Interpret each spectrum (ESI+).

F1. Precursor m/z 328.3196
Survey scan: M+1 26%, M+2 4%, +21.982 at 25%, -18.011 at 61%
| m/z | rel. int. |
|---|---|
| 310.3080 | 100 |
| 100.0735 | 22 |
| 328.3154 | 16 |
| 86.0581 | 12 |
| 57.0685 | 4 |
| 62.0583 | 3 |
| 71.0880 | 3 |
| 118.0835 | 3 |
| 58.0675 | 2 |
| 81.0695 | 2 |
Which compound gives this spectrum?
Ion C20H42NO2+, likely [M+H]+ of C20H41NO2; structure open. Retention time: 33 s.
Fragment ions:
  310.3080 C20H40NO+ loss of H2O

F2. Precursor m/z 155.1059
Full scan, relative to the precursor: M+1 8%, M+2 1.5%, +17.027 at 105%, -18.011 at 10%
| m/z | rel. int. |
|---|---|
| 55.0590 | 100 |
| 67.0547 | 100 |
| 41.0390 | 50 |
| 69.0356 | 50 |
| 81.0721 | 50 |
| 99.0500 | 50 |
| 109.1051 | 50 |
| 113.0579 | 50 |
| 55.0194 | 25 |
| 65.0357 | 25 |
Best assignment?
Best ion formula, uncertain: C9H15O2+. Much of the strong signal is not assigned to this ion. Retention time: 32 s.

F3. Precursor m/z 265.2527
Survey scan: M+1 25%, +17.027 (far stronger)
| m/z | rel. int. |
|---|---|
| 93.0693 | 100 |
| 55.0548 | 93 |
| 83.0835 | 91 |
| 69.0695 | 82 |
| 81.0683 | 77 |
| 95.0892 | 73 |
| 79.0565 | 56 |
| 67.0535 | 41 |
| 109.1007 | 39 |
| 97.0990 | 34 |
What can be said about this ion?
Ion C18H33O+, likely [M+H-H2O]+ of C18H34O2; structure open. Likely class: Fatty Acyls. This scan alone may not settle the call. Retention time: 32 s.
Fragment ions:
  55.0548 C4H7+
  67.0535 C5H7+ loss of C13H26O
  69.0695 C5H9+ loss of C13H24O
  81.0683 C6H9+ loss of C12H24O
  93.0693 C7H9+ loss of C11H24O
  109.1007 C8H13+ loss of C10H20O

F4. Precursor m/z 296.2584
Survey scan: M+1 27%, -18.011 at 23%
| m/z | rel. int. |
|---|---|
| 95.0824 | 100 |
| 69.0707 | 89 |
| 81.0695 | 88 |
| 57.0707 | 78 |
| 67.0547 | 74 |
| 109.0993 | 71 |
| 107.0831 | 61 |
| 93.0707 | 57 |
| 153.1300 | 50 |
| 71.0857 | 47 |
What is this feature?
Composition C18H34NO2+; not identified further. Retention time: 32 s.
Fragment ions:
  57.0707 C4H9+
  67.0547 C5H7+
  69.0707 C5H9+
  71.0857 C5H11+
  81.0695 C6H9+
  93.0707 C7H9+

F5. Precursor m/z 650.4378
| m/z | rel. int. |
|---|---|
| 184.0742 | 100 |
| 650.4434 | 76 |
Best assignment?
Probably PC 25:1;O, C33H64NO9P, as [M+H]+. Retention time: 38 s.

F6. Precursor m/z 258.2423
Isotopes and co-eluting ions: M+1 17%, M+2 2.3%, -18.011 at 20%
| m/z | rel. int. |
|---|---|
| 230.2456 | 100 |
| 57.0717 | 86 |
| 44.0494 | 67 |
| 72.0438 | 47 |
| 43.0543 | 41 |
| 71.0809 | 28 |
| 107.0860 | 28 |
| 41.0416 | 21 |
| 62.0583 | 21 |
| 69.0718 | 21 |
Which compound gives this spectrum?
Best ion formula, uncertain: C15H32NO2+. Retention time: 34 s.

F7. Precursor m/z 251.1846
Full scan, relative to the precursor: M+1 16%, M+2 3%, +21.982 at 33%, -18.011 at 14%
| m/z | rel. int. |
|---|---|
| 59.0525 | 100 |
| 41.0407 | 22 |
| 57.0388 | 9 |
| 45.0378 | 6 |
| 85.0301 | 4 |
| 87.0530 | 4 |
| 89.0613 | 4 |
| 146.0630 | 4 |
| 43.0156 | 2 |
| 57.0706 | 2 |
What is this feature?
Best ion formula, uncertain: C12H27O5+. This scan alone may not settle the call. Much of the strong signal is not assigned to this ion. Retention time: 35 s.

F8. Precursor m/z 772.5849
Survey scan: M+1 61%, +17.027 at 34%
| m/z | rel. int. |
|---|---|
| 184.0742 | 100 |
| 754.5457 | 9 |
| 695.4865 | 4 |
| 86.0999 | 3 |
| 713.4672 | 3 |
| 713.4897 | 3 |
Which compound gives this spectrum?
Composition C43H83NO8P+; not identified further. This scan alone may not settle the call. Retention time: 37 s.

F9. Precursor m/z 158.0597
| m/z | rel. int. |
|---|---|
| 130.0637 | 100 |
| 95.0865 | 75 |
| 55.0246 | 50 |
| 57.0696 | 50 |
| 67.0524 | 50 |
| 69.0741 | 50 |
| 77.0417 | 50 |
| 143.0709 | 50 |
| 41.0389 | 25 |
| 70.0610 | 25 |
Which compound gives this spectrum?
Composition C10H8NO+; not identified further. This scan alone may not settle the call. Much of the strong signal is not assigned to this ion. The spectrum may be mixed. Retention time: 43 s.

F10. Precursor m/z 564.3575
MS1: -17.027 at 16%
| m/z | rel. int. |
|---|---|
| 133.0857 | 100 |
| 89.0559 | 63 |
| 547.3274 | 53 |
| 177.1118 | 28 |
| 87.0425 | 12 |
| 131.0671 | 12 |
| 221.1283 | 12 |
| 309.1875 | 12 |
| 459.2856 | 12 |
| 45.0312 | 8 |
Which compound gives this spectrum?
Likely dodecaethylene glycol, OCCOCCOCCOCCOCCOCCOCCOCCOCCOCCOCCOCCO or a close isomer (C24H50O13, [M+NH4]+). Likely class: Organooxygen compounds. Retention time: 40 s.
Fragment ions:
  87.0425 C4H7O2+
  133.0857 C6H13O3+
  177.1118 C8H17O4+
  309.1875 C14H29O7+
  547.3274 C24H51O13+ loss of NH3
Possible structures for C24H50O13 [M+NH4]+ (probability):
  dodecaethylene glycol, OCCOCCOCCOCCOCCOCCOCCOCCOCCOCCOCCOCCO 0.46
  not listed 0.54

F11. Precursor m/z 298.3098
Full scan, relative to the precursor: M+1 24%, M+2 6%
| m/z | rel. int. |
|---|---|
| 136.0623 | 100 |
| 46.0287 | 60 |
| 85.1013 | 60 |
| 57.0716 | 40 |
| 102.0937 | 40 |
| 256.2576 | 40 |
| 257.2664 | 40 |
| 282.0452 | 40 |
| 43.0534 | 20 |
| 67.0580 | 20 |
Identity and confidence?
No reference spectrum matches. No confident formula. Small ions: 85.1013 C6H13+, 43.0534 C3H7+. Retention time: 30 s.

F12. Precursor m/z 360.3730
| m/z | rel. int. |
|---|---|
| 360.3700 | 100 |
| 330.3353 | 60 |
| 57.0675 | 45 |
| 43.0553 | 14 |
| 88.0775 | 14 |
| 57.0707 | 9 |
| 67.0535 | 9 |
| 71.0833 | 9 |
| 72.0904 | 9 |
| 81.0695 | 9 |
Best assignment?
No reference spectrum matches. No confident formula. Small ions: 57.0707 C4H9+, 43.0553 C3H7+. Retention time: 43 s.

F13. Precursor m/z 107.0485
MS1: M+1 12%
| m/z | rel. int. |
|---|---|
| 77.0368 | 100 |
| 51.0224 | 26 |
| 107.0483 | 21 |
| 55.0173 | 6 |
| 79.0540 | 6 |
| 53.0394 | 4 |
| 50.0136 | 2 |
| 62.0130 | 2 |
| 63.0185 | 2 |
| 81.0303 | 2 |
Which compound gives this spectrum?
Best ion formula, uncertain: C7H7O+. Possibly formed in the source. Retention time: 42 s.

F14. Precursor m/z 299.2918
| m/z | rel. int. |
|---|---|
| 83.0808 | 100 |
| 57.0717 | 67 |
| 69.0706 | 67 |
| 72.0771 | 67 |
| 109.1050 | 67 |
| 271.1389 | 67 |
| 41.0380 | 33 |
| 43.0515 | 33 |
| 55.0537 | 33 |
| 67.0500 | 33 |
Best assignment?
Best ion formula, uncertain: C19H39O2+. Another ion of the same compound would help confirm this. Much of the strong signal is not assigned to this ion. Retention time: 41 s.

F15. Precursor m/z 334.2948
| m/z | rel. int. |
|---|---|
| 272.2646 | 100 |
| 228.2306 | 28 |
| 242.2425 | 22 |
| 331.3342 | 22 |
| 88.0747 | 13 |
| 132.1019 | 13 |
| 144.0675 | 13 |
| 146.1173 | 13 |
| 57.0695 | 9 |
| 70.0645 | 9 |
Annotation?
Best ion formula, uncertain: C18H40NO4+. The call may need more than this one scan. Much of the strong signal is not assigned to this ion. Retention time: 40 s.

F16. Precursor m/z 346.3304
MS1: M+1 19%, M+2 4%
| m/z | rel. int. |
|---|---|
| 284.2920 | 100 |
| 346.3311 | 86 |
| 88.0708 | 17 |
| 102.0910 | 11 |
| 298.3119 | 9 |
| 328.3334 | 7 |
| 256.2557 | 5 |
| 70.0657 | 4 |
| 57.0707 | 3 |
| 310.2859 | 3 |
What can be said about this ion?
Tentatively 2-[2-(2-hydroxyethoxy)ethyl-tetradecylamino]ethanol, CCCCCCCCCCCCCCN(CCO)CCOCCO or a related isomer (C20H43NO3, [M+H]+). Likely class: Organonitrogen compounds. Retention time: 38 s.
Fragment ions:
  70.0657 C4H8N+
  102.0910 C5H12NO+
  284.2920 C18H38NO+ loss of C2H6O2
  298.3119 C19H40NO+ loss of CH4O2
  346.3311 precursor
Possible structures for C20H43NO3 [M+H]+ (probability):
  2-[2-(2-hydroxyethoxy)ethyl-tetradecylamino]ethanol, CCCCCCCCCCCCCCN(CCO)CCOCCO 0.44
  not listed 0.56

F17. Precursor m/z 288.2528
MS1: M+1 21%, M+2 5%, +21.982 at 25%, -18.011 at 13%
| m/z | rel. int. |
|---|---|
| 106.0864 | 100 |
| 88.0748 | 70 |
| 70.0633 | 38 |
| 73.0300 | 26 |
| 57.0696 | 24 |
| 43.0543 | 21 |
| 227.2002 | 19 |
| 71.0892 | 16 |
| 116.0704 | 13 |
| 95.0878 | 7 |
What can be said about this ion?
Tentatively Lauryl diethanolamide, CCCCCCCCCCCC(=O)N(CCO)CCO or a related isomer (C16H33NO3, [M+H]+). This scan alone may not settle the call. Retention time: 34 s.
Fragment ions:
  43.0543 C3H7+
  57.0696 C4H9+
  88.0748 C4H10NO+
  106.0864 C4H12NO2+ loss of C12H22O
  116.0704 C5H10NO2+ loss of C11H24O
  227.2002 C14H27O2+ loss of C2H7NO
Possible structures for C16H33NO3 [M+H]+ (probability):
  Lauryl diethanolamide, CCCCCCCCCCCC(=O)N(CCO)CCO 0.52
  not listed 0.48

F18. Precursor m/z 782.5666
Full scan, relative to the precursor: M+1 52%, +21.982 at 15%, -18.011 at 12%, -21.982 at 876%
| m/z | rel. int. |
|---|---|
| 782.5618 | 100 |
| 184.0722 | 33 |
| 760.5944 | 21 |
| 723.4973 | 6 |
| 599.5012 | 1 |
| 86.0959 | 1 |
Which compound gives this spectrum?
Best ion formula, uncertain: C42H82NNaO8P+. Another ion of the same compound would help confirm this. Retention time: 35 s.
Fragment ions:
  723.4973 C39H73NaO8P+ loss of C3H9N
  782.5618 precursor

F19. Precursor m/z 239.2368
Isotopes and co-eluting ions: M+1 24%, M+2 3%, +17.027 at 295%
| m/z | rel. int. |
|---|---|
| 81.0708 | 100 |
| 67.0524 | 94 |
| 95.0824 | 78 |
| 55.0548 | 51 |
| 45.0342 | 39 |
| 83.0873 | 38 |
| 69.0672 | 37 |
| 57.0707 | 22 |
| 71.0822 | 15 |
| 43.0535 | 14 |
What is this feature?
Composition C16H31O+; not identified further. This scan alone may not settle the call. Much of the strong signal is not assigned to this ion. Retention time: 32 s.

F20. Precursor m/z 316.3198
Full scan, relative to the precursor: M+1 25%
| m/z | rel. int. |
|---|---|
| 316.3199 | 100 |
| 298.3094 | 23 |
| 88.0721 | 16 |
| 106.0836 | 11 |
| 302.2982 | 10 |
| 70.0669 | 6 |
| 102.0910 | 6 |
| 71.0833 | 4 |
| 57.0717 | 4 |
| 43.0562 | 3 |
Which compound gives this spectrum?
Best ion formula, uncertain: C19H42NO2+. This scan alone may not settle the call. Retention time: 37 s.

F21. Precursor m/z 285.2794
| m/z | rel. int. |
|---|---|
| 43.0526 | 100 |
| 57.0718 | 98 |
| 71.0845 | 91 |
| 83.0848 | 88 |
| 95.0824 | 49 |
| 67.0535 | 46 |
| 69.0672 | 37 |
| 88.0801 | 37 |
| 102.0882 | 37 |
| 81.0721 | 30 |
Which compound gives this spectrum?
Best ion formula, uncertain: C18H37O2+. Much of the strong signal is not assigned to this ion. Retention time: 32 s.

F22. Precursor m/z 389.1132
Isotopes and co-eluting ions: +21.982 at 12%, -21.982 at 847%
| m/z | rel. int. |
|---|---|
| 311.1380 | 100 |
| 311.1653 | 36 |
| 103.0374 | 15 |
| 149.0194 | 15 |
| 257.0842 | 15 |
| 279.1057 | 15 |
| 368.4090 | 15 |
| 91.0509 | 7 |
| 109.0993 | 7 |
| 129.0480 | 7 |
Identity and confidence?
Ion C17H22N2NaO5S+, likely [M+Na]+ of C17H22N2O5S; structure open. Another ion of the same compound would help confirm this. Retention time: 39 s.
Fragment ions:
  103.0374 C4H7O3+
  129.0480 C5H9N2S+
  257.0842 C12H17O4S+ loss of C5H5N2NaO
  279.1057 C15H19O3S+ loss of C2H3N2NaO2
  311.1380 C16H20N2NaO3+ loss of CH2O2S

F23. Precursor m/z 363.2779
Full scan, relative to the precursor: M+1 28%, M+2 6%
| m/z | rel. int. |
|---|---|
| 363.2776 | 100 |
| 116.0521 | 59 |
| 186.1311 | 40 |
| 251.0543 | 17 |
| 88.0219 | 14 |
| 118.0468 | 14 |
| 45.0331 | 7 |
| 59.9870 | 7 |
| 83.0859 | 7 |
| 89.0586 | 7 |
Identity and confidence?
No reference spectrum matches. No confident formula. Small ions: 89.0586 C4H9O2+, 83.0859 C6H11+, 45.0331 C2H5O+. Retention time: 30 s.

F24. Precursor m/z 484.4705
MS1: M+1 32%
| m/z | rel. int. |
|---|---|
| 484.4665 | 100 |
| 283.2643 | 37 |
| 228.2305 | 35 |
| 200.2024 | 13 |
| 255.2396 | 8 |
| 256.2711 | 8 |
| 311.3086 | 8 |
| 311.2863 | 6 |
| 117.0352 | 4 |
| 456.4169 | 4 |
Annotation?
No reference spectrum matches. Candidate ion formulas, none certain: C30H62NO3+ (score 0.46, explains 35%). Retention time: 30 s.

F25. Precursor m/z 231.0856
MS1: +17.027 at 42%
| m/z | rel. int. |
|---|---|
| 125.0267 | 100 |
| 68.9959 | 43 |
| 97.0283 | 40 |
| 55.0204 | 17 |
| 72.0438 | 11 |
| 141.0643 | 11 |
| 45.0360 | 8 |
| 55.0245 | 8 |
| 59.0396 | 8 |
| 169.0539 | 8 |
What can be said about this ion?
Best ion formula, uncertain: C10H15O6+. This scan alone may not settle the call. Much of the strong signal is not assigned to this ion. Retention time: 33 s.

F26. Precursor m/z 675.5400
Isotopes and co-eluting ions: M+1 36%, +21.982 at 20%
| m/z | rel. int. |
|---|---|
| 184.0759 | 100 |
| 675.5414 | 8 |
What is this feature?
Ion C37H76N2O6P+, likely [M+H]+ of C37H75N2O6P; structure open. Likely class: Sphingolipids. Retention time: 40 s.
Fragment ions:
  184.0759 C12H10NO+
  675.5414 precursor

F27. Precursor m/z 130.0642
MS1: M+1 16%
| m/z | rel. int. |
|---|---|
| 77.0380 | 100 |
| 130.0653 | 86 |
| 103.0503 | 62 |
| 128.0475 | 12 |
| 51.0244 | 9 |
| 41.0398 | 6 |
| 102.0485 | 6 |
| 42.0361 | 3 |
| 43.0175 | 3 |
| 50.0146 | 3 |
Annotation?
Composition C9H8N+; not identified further. This scan alone may not settle the call. Retention time: 43 s.
Fragment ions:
  41.0398 C3H5+ loss of C6H3N
  77.0380 C6H5+ loss of C3H3N
  130.0653 precursor

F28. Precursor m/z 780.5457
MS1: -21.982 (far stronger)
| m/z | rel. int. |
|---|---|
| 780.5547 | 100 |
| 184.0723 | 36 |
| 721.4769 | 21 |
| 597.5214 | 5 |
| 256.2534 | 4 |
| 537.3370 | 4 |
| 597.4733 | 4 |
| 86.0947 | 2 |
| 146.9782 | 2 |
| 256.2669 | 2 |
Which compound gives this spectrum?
Best ion formula, uncertain: C44H79NO8P+. This scan alone may not settle the call. Retention time: 37 s.
Fragment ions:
  184.0723 C5H15NO4P+
  597.5214 C40H69O3+ loss of C4H10NO5P
  721.4769 C41H70O8P+ loss of C3H9N
  780.5547 precursor

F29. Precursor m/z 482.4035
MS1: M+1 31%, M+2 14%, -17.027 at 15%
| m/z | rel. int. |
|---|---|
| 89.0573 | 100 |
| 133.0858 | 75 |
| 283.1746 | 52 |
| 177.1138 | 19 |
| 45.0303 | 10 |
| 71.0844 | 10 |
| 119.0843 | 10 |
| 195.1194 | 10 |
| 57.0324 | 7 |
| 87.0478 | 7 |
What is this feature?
Ion C25H56NO7+, likely [M+NH4]+ of C25H52O7; structure open. Retention time: 34 s.
Fragment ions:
  57.0324 C3H5O+
  71.0844 C5H11+
  119.0843 C9H11+
  283.1746 C12H27O7+ loss of C13H29N
Possible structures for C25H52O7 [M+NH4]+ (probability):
  CCCCCCCCCCCCCOCCOCCOCCOCCOCCOCCO 0.13
  CCCCCCCCCCCC(C)OCCOCCOCCOCCOCCOCCO (in silico) 0.07
  not listed 0.80

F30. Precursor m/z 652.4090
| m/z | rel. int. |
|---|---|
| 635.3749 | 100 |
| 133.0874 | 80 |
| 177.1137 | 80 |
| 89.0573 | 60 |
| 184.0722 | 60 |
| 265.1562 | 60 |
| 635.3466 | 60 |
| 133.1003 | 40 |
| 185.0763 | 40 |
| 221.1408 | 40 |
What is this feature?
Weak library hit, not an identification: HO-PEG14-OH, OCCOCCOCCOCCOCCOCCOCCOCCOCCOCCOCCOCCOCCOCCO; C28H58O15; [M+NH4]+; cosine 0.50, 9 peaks. No confident formula. Retention time: 41 s.

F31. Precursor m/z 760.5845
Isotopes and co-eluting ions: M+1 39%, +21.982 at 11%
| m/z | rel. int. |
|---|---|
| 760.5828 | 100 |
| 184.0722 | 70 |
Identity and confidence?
Ion C42H83NO8P+, likely [M+H]+ of C42H82NO8P; structure open. Likely class: Glycerophospholipids. This scan alone may not settle the call. Retention time: 35 s.
Fragment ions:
  184.0722 C5H15NO4P+

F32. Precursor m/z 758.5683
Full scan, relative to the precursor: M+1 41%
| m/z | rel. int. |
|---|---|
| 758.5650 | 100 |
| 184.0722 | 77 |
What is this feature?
[M+H]+ of PC 34:2, C42H80NO8P. This scan alone may not settle the call. Retention time: 36 s.
Fragment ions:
  184.0722 C5H15NO4P+
  758.5650 precursor

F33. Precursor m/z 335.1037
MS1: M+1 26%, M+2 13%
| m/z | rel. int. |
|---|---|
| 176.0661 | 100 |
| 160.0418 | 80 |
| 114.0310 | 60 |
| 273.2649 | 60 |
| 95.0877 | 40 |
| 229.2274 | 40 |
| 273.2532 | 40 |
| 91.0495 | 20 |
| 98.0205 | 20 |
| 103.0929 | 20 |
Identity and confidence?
Likely Penicillin G, CC1(C)SC2C(NC(=O)Cc3ccccc3)C(=O)N2C1C(=O)O or a close isomer (C16H18N2O4S, [M+H]+). Retention time: 41 s.
Fragment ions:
  91.0495 C2H7N2O2+
  160.0418 C6H10NO2S+ loss of C10H9NO2
Possible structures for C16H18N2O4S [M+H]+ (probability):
  Penicillin G, CC1(C)SC2C(NC(=O)Cc3ccccc3)C(=O)N2C1C(=O)O 0.42
  not listed 0.58

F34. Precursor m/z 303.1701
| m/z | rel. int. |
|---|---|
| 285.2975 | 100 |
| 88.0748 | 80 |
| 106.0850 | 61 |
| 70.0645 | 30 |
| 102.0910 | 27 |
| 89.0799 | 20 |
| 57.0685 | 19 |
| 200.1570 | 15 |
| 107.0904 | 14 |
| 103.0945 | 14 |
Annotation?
Best ion formula, uncertain: C17H23N2O3+. The call may need more than this one scan. The spectrum may be mixed. Retention time: 38 s.
Fragment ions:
  57.0685 C4H9+
  70.0645 C4H8N+
  88.0748 C4H10NO+
  102.0910 C5H12NO+
  106.0850 C4H12NO2+ loss of C13H11NO
Possible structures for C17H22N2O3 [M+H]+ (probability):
  CCC1=C(C)C(=O)NC1=Cc1[nH]c(C)c(CCC(=O)O)c1C 0.10
  CCC1=C(CC)C(=Cc2[nH]cc(CCC(=O)O)c2C)NC1=O 0.03
  not listed 0.87

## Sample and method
Organism or sample type: Homo sapiens
Instrument: ABI Sciex 6600 TripleTOF
Genotype: circLARP2 knockout
Strain: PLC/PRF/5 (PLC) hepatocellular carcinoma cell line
Material: Cultured cells
Sample: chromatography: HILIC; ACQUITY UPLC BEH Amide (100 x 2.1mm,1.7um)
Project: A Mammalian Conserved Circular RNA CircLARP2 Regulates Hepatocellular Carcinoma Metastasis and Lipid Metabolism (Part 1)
